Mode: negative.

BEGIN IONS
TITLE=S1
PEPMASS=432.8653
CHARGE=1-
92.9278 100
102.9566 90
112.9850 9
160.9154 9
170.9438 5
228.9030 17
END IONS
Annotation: Reads as inorganic or metal-containing ion. Observed at 16.1 min. Collision energy 30.

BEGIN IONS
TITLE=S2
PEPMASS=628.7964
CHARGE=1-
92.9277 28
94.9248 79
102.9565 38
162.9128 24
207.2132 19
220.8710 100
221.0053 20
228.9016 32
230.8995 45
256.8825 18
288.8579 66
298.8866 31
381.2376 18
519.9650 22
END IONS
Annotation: Reads as inorganic or metal-containing ion. Observed at 16.2 min. Collision energy 30.

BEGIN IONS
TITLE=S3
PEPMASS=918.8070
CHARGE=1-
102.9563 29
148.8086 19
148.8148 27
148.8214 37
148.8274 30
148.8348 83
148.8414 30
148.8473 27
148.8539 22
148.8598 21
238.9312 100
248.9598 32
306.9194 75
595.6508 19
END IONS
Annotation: Reads as salt cluster ion (C13H13O26ClNa13-). Observed at 16.0 min. Collision energy 30.

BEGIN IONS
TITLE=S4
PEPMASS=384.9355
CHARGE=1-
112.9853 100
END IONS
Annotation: Reads as salt cluster ion (C6O6F9Na2-). Observed at 15.9 min. Collision energy 30.

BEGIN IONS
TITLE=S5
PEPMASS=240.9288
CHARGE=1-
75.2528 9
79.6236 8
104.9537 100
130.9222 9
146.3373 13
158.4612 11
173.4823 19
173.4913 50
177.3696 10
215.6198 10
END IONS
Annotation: Reads as inorganic or metal-containing ion. A better scan would help confirm this. Observed at 16.0 min. Collision energy 30.

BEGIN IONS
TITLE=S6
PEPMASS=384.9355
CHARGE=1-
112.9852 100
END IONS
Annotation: Reads as salt cluster ion (C6O6F9Na2-). Observed at 16.2 min. Collision energy 30.

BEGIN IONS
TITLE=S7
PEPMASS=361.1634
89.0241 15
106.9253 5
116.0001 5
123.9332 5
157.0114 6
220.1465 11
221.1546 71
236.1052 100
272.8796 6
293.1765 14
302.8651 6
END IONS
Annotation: Tentatively CC(C)(C)C1=CC(O)(CCC(=O)O)C=C(C(C)(C)C)C1=O (C17H26O4, [M-H+HCOONa]-). Another ion of the same compound would help confirm this. Observed at 16.1 min. Collision energy 30.
Assigned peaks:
89.0241 C3H5O3-
157.0114 C4H6NaO5-
220.1465 C14H20O2-•
221.1546 C14H21O2-
236.1052 C13H16O4-•
293.1765 C17H25O4-

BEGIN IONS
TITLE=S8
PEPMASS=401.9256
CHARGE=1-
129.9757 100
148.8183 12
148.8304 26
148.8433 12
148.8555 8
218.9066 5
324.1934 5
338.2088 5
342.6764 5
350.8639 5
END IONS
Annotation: Reads as inorganic or metal-containing ion. Observed at 15.9 min. Collision energy 30.

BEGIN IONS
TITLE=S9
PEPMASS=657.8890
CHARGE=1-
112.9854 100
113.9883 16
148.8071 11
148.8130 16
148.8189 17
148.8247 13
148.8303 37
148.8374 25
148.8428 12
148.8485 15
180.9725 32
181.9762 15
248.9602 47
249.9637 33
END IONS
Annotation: Reads as inorganic or metal-containing ion. Observed at 16.2 min. Collision energy 30.

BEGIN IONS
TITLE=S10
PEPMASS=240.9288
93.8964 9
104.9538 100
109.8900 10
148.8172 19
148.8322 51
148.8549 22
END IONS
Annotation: Reads as inorganic or metal-containing ion. Observed at 16.1 min. Collision energy 30.

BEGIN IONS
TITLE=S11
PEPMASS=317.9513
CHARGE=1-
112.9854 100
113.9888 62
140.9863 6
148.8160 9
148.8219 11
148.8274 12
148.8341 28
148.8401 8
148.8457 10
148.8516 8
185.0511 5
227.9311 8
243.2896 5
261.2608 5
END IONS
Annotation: Reads as inorganic or metal-containing ion. Observed at 16.2 min. Collision energy 30.

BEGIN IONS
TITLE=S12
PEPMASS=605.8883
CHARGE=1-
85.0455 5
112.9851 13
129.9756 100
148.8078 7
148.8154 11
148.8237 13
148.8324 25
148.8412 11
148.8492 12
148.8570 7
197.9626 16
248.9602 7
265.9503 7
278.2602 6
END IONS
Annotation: Reads as inorganic or metal-containing ion. Observed at 16.2 min. Collision energy 30.

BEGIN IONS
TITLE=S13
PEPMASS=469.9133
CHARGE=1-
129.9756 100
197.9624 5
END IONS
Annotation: Reads as salt cluster ion (C6H6NO15Na6-). Observed at 16.3 min. Collision energy 30.

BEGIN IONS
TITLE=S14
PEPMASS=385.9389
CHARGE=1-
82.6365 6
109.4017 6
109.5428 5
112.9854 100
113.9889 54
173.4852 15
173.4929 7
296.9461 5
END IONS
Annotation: Reads as inorganic or metal-containing ion. A better scan would help confirm this. Observed at 15.9 min. Collision energy 30.

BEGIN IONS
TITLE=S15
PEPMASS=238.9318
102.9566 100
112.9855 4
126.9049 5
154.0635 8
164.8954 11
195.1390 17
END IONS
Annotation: Reads as inorganic or metal-containing ion. A better scan would help confirm this. Observed at 16.2 min. Collision energy 30.

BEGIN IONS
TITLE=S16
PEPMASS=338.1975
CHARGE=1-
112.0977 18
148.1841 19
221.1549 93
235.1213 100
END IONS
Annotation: Best ion formula, uncertain: C18H28NO5-. Observed at 16.1 min. Collision energy 30.
Assigned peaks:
221.1549 C14H21O2-
235.1213 C13H17NO3-•

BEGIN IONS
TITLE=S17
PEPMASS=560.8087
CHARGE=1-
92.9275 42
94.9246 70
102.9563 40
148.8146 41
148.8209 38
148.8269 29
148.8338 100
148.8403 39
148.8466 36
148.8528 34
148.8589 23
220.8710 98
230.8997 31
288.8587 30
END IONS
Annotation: Reads as inorganic or metal-containing ion. Observed at 15.9 min. Collision energy 30.

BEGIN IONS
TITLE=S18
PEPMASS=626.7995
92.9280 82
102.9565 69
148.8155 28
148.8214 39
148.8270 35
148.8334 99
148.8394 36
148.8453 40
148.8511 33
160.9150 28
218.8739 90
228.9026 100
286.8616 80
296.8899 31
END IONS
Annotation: Reads as inorganic or metal-containing ion. Observed at 16.3 min. Collision energy 30.

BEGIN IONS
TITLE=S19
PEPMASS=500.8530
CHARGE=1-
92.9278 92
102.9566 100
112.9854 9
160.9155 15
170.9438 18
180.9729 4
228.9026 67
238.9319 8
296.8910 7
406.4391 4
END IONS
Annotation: Reads as inorganic or metal-containing ion. Observed at 16.3 min. Collision energy 30.

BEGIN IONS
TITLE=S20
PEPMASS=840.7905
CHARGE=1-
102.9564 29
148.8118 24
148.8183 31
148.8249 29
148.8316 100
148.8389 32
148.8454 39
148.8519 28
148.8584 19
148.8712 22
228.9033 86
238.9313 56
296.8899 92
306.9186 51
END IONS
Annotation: Reads as salt cluster ion (C11H11O22Cl2Na12-). Observed at 15.9 min. Collision energy 30.

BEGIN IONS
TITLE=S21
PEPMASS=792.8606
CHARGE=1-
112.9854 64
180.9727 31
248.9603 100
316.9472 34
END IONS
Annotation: Reads as salt cluster ion (C12H8O20F6Na9-). Observed at 16.1 min. Collision energy 30.

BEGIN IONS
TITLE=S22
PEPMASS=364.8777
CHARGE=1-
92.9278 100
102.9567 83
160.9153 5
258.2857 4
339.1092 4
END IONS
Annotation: Reads as inorganic or metal-containing ion. Observed at 15.9 min. Collision energy 30.

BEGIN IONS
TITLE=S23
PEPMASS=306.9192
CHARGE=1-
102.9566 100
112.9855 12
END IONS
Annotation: Reads as salt cluster ion (C4H4O8ClNa4-). Observed at 16.2 min. Collision energy 30.

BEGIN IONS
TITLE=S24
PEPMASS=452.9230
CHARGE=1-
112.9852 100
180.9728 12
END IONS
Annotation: Reads as salt cluster ion (C7H7O14Na6-). Observed at 16.0 min. Collision energy 30.

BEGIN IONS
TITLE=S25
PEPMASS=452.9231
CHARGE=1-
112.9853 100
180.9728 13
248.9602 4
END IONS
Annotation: Reads as salt cluster ion (C7H7O14Na6-). Observed at 16.2 min. Collision energy 30.

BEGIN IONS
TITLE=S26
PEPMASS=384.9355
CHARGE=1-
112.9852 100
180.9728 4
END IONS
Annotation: Reads as salt cluster ion (C6O6F9Na2-). Observed at 16.3 min. Collision energy 30.

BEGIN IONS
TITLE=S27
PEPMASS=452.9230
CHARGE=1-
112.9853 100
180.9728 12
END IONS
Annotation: Reads as salt cluster ion (C7H7O14Na6-). Observed at 16.1 min. Collision energy 30.

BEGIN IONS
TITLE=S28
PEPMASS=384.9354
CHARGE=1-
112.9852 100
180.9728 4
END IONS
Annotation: Reads as salt cluster ion (C6O6F9Na2-). Observed at 16.0 min. Collision energy 30.

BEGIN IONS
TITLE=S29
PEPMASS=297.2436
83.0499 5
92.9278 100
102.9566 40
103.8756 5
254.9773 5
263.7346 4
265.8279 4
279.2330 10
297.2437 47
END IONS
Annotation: Reads as inorganic or metal-containing ion. The spectrum may be mixed. Observed at 15.9 min. Collision energy 30.

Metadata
Species: Helicoverpa armigera
Instrument: Thermo Fusion Tribrid Orbitrap
Study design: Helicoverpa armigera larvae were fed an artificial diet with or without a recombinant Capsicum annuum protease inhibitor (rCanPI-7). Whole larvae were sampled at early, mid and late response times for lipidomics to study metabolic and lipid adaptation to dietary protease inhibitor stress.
Sample metadata: medium: artificial diet; treatment: artificial diet (control); method: negative mode; material: whole larvae; time: early response (0.5-6 h)
Dataset: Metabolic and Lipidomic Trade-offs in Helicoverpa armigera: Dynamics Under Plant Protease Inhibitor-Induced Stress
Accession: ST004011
